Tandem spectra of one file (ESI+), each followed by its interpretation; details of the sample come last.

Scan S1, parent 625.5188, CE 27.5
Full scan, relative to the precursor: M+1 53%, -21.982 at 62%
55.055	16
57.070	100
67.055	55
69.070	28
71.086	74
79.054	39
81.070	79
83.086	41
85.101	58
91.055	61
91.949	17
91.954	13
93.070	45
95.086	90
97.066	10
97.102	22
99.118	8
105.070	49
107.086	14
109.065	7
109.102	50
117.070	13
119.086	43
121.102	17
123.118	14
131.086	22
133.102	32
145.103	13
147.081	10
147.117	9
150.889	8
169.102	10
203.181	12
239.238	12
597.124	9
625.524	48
Ion C41H69O4+, likely [M+H-H2O]+ of C41H70O5; structure open. Class: Glycerolipids. (p = 0.88). Retention 603 s.
Fragment ions: 55.055 C4H7+; 57.070 C4H9+; 67.055 C5H7+; 69.070 C5H9+; 71.086 C5H11+; 79.054 C6H7+; 81.070 C6H9+; 83.086 C6H11+; 85.101 C6H13+; 91.055 C7H7+; 93.070 C7H9+; 95.086 C7H11+; 97.066 C6H9O+; 97.102 C7H13+; 99.118 C7H15+; 105.070 C8H9+; 107.086 C8H11+; 109.065 C7H9O+; 109.102 C8H13+; 117.070 C9H9+; 119.086 C9H11+; 121.102 C9H13+; 123.118 C9H15+; 131.086 C10H11+; 133.102 C10H13+; 147.081 C10H11O+; 147.117 C11H15+; 169.102 C13H13+; 203.181 C15H23+; 239.238 C16H31O+; 625.524 precursor

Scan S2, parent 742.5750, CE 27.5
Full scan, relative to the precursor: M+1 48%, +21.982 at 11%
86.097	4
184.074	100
Ion C42H81NO7P+, likely [M+H]+ of C42H80NO7P; structure open. Class: Glycerophospholipids. (p = 0.83). Retention 605 s.
Fragment ions: 184.074 C5H15NO4P+

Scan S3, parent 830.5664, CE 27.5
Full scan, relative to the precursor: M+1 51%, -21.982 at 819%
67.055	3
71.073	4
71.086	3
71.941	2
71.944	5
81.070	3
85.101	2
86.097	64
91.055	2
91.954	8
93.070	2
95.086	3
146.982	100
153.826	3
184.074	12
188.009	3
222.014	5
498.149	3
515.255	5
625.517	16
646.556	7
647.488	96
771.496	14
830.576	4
Ion C46H82NNaO8P+, likely [M+Na]+ of C46H82NO8P; structure open. Class: Glycerophospholipids. This scan alone may not settle the call. (p = 0.86). Retention 605 s.
Fragment ions: 86.097 C5H12N+; 146.982 C2H5NaO4P+; 222.014 C4H10NNaO6P+; 515.255 C27H41NaO6P+; 771.496 C43H73NaO8P+; 830.576 precursor

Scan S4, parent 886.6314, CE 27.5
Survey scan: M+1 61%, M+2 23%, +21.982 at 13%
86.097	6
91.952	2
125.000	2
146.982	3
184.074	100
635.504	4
Ion C52H89NO8P+, likely [M+H]+ of C52H88NO8P; structure open. Class: Glycerophospholipids. (p = 0.88). Retention 605 s.
Fragment ions: 86.097 C5H12N+; 184.074 C5H15NO4P+

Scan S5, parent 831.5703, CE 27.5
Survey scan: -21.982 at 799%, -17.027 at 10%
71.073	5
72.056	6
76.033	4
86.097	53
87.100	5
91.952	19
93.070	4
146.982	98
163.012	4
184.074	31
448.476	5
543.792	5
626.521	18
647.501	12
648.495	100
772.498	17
Likely the lipid PC 38:5 (C46H82NO8P, [M+Na]+). What was isolated is the M+1 isotope of that ion. (p = 0.80). Retention 605 s.

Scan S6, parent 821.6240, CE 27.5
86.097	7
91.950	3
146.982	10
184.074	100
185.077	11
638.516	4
Likely the lipid PC O-40:6 (C48H86NO7P, [M+H]+). What was isolated is the M+1 isotope of that ion. (p = 0.79). Retention 606 s.

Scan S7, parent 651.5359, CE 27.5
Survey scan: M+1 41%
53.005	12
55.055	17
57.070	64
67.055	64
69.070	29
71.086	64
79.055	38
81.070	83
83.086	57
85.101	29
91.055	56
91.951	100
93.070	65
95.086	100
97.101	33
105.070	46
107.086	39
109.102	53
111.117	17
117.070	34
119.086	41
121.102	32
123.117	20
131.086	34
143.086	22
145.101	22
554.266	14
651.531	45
Best ion formula, uncertain: C43H71O4+. Retention 606 s.
Fragment ions: 55.055 C4H7+; 57.070 C4H9+; 67.055 C5H7+; 69.070 C5H9+; 71.086 C5H11+; 79.055 C6H7+; 81.070 C6H9+; 83.086 C6H11+; 85.101 C6H13+; 91.055 C7H7+; 93.070 C7H9+; 95.086 C7H11+; 97.101 C7H13+; 105.070 C8H9+; 107.086 C8H11+; 109.102 C8H13+; 111.117 C8H15+; 117.070 C9H9+; 119.086 C9H11+; 121.102 C9H13+; 123.117 C9H15+; 131.086 C10H11+; 143.086 C11H11+; 145.101 C11H13+; 651.531 precursor

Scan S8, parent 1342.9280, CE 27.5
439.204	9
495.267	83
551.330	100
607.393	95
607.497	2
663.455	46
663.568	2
The ion is C84H130NO8P2+. Another ion of the same compound would help confirm this. Much of the strong signal is not assigned to this ion. Retention 606 s.

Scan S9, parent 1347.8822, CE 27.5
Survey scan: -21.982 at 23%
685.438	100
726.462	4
Best ion formula, uncertain: C84H126NaO8P2+. Another ion of the same compound would help confirm this. Much of the strong signal is not assigned to this ion. Retention 606 s.

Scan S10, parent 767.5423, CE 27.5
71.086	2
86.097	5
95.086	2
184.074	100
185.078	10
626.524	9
The ion is C43H77NO8P+. Class: Glycerophospholipids. What was isolated is the M+1 isotope of that ion. (p = 0.96) The spectrum may be mixed. Retention 609 s.

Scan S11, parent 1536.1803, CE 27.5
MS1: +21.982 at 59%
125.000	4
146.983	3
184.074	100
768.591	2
Likely the lipid PC O-36:4 (C44H82NO7P, [2M+H]+). Another ion of the same compound would help confirm this. (p = 0.73). Retention 609 s.
Fragment ions: 184.074 C5H15NO4P+

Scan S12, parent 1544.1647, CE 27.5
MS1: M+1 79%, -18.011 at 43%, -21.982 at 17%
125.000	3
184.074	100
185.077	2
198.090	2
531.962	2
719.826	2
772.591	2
Best ion formula, uncertain: C86H165N2O16P2+. Retention 609 s.
Fragment ions: 184.074 C5H15NO4P+

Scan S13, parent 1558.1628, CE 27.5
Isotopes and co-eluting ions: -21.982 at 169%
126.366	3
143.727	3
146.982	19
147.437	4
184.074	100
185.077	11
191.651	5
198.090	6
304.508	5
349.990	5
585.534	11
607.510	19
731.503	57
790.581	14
Tentatively the lipid PC O-36:4 (C44H82NO7P, [2M+Na]+). Another ion of the same compound would help confirm this. (p = 0.67). Retention 610 s.
Fragment ions: 146.982 C2H5NaO4P+

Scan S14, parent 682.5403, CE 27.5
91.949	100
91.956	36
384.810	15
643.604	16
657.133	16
Likely inorganic or metal-containing ion. (p = 0.65) The spectrum may be mixed. Retention 610 s.

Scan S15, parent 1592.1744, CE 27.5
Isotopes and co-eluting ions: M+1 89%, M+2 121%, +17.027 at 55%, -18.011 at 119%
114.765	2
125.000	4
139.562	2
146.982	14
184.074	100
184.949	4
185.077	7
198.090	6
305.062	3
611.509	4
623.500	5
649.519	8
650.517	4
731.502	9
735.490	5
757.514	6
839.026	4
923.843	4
Best ion formula, uncertain: C90H165N2O16P2+. Retention 610 s.
Fragment ions: 184.074 C5H15NO4P+; 198.090 C6H17NO4P+

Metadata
Sample origin: Mus musculus
Mass spectrometer: Thermo Q Exactive Orbitrap
Medium: high-fat diet
Material: blood plasma
Treatment: dimethyl fumarate
This injection: diet: HFD; sample source: Plasma; chromatography: Reversed phase; Thermo Acclaim C30 (150 x 2.1mm,3um)
Project: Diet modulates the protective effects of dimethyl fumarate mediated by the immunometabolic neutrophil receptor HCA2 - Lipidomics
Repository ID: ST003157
